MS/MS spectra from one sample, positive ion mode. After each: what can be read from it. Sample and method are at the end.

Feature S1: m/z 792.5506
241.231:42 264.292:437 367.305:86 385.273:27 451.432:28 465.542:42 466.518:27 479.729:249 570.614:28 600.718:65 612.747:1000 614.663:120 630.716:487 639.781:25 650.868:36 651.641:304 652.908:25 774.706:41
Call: Tentative composition C45H79NO8P+. Some main peaks are unassigned, so the spectrum may be mixed. Retention 66.6 min.

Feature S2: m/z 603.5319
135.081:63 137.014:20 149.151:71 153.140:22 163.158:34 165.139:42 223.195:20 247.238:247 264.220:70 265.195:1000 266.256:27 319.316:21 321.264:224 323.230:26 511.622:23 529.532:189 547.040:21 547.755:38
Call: Tentative composition C39H71O4+. Retention 66.6 min.
Peaks:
- 135.081 C9H11O+
- 265.195 C20H25+
- 529.532 C37H69O+ loss of C2H2O3

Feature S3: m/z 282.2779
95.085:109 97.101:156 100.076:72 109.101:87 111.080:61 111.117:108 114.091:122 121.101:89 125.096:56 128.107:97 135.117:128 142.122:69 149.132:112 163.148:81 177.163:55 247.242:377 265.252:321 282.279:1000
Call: A weak lead: FA 18:1 amide, C18H35NO, [M+H]+. Retention 66.7 min.
Peaks:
- 95.085 C7H11+
- 97.101 C7H13+
- 100.076 C5H10NO+
- 109.101 C8H13+
- 111.080 C7H11O+
- 111.117 C8H15+
- 114.091 C6H12NO+
- 121.101 C9H13+
- 125.096 C8H13O+
- 128.107 C7H14NO+
- 135.117 C10H15+
- 142.122 C8H16NO+
- 149.132 C11H17+
- 247.242 C18H31+ loss of H2O + NH3
- 265.252 C18H33O+ loss of NH3
- 282.279 C18H36NO+ (precursor)

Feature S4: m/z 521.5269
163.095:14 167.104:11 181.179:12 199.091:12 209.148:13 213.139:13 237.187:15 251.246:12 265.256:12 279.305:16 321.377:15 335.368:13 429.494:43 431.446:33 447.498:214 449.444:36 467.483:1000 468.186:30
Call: Reads as inorganic or metal-containing ion. This scan alone may not settle the call. Retention 66.7 min.

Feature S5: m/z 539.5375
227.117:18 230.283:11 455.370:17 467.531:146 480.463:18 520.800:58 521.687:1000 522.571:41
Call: Reads as inorganic or metal-containing ion. Retention 66.7 min.

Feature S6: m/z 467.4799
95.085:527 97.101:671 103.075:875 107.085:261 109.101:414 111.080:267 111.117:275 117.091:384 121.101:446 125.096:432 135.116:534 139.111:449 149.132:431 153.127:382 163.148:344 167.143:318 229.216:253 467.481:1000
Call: Ion C31H63O2+, likely [M+H]+ of C31H62O2; structure open. Likely class: Fatty Acyls. Retention 66.7 min.
Peaks:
- 95.085 C7H11+
- 97.101 C7H13+
- 103.075 C5H11O2+
- 107.085 C8H11+
- 109.101 C8H13+
- 111.080 C7H11O+
- 111.117 C8H15+
- 117.091 C6H13O2+
- 121.101 C9H13+
- 125.096 C8H13O+
- 135.116 C10H15+
- 139.111 C9H15O+
- 149.132 C11H17+
- 153.127 C10H17O+
- 163.148 C12H19+
- 167.143 C11H19O+
- 229.216 C14H29O2+
- 467.481 C31H63O2+ (precursor)
Ranked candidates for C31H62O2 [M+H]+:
- Methyl triacontanoate, CCCCCCCCCCCCCCCCCCCCCCCCCCCCCC(=O)OC 12%
- something else 88%

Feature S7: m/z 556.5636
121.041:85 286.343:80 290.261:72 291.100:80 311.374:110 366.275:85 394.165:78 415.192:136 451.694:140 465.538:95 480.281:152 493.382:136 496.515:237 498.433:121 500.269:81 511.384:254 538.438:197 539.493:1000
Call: Tentative composition C35H74NO3+. This scan alone may not settle the call. Some main peaks are unassigned, so the spectrum may be mixed. Retention 66.7 min.

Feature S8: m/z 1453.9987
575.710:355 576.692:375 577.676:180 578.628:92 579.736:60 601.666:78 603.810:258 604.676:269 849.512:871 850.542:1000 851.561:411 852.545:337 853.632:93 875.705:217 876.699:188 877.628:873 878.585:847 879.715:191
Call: Tentative composition C79H146NaO17P2+. The selected precursor is its M+2 isotope peak. Retention 66.7 min.

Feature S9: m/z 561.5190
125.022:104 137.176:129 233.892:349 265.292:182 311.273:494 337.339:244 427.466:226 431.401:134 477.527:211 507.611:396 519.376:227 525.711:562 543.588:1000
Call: Tentative composition C35H70NaO3+. This ion alone may not settle the call. Retention 66.8 min.

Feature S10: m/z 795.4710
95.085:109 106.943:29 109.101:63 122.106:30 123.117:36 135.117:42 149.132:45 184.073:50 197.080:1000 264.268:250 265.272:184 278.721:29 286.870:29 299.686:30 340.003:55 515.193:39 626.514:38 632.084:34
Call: Fragments with one fitting formula: 109.101 C8H13+, 95.085 C7H11+. No formula scored well. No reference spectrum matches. Retention 66.8 min.

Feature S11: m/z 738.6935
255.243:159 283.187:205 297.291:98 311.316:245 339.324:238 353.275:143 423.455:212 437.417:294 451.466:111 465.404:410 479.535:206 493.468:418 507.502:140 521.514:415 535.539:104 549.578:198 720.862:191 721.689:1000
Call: Tentative composition C46H92NO5+. This scan alone may not settle the call. Retention 66.8 min.

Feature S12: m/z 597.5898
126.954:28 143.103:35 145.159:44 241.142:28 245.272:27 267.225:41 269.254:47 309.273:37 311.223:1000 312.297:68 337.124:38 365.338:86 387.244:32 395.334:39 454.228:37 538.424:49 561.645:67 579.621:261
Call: Tentative composition C37H77N2O3+. This scan alone may not settle the call. Retention 66.8 min.

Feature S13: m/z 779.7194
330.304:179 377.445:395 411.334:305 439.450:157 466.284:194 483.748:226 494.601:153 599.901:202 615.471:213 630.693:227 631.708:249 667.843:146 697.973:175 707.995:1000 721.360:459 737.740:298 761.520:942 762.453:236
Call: Tentative composition C48H95N2O5+. This ion alone may not settle the call. Retention 66.9 min.

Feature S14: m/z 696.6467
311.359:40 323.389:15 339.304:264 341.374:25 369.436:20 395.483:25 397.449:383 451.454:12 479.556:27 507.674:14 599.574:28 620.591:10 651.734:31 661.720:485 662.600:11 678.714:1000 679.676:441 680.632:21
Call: Tentative composition C43H86NO5+. Some main peaks are unassigned, so the spectrum may be mixed. Retention 66.9 min.

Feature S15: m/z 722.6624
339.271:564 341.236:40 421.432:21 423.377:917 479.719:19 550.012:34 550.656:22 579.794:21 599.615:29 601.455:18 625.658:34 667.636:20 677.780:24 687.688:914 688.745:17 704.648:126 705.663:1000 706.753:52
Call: Tentative composition C45H88NO5+. Retention 66.9 min.

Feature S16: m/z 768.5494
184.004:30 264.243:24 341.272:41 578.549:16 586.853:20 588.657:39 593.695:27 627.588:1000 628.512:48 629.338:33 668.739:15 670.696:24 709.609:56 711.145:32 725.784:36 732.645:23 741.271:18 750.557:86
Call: Tentative composition C43H79NO8P+. Retention 66.9 min.

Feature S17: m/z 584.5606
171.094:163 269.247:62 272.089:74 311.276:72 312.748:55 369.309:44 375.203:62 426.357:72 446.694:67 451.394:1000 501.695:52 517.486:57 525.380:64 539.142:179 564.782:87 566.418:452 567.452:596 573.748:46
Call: Tentative composition C36H74NO4+. This scan alone may not settle the call. Retention 66.9 min.

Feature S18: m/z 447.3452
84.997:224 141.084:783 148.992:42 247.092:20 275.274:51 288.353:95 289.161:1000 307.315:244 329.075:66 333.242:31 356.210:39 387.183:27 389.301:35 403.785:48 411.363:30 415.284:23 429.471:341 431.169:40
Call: Tentative composition C28H47O4+. Some main peaks are unassigned, so the spectrum may be mixed. Retention 67.0 min.

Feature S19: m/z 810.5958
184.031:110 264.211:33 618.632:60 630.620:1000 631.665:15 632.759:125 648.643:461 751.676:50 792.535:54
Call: Likely the lipid PC 38:4 (C46H84NO8P, [M+H]+). Retention 67.0 min.

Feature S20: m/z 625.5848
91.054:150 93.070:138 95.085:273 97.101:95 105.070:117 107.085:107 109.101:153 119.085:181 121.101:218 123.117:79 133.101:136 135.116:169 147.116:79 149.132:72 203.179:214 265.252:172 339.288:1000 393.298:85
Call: Tentative composition C38H77N2O4+. This scan alone may not settle the call. Retention 67.3 min.
Peaks:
- 91.054 C7H7+
- 93.070 C7H9+
- 95.085 C7H11+
- 97.101 C7H13+
- 105.070 C8H9+
- 107.085 C8H11+
- 109.101 C8H13+
- 119.085 C9H11+
- 121.101 C9H13+
- 123.117 C9H15+
- 133.101 C10H13+
- 135.116 C10H15+
- 147.116 C11H15+
- 149.132 C11H17+
- 203.179 C15H23+
- 265.252 C18H33O+
- 339.288 C21H39O3+

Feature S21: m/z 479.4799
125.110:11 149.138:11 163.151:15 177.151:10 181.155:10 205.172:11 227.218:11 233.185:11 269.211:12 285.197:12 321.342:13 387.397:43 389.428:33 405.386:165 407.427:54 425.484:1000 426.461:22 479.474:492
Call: Tentative composition C32H63O2+. This scan alone may not settle the call. Some main peaks are unassigned, so the spectrum may be mixed. Retention 67.3 min.

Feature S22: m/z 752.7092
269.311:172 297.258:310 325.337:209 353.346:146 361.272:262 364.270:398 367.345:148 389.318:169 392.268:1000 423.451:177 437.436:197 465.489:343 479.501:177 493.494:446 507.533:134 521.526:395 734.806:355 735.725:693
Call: Tentative composition C47H94NO5+. Retention 67.4 min.

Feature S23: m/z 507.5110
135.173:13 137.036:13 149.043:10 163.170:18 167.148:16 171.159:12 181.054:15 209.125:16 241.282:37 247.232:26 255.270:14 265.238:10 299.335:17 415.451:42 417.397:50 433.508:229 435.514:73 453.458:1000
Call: Tentative composition C34H67O2+. This scan alone may not settle the call. Some main peaks are unassigned, so the spectrum may be mixed. Retention 67.4 min.

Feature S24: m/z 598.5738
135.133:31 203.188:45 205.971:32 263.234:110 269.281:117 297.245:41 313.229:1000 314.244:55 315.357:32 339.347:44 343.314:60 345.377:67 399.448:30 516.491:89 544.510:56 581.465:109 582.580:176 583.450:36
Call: Tentative composition C37H76NO4+. Some main peaks are unassigned, so the spectrum may be mixed. Retention 67.4 min.

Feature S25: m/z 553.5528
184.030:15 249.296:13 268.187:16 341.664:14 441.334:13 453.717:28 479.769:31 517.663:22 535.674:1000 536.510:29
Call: Reads as inorganic or metal-containing ion. Retention 67.5 min.

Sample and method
Organism or sample type: Mus musculus
MS platform: LTQ Orbitrap Velos
Study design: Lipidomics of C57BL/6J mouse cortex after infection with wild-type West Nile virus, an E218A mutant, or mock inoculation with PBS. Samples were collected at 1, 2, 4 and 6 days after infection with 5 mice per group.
Extract: MPLEx chloroform/methanol, lipid phase
Method: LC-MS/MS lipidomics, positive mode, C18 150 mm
Treatment: wild-type West Nile virus
Strain: C57BL/6J
Material: brain cortex
Time: 2 days
Study: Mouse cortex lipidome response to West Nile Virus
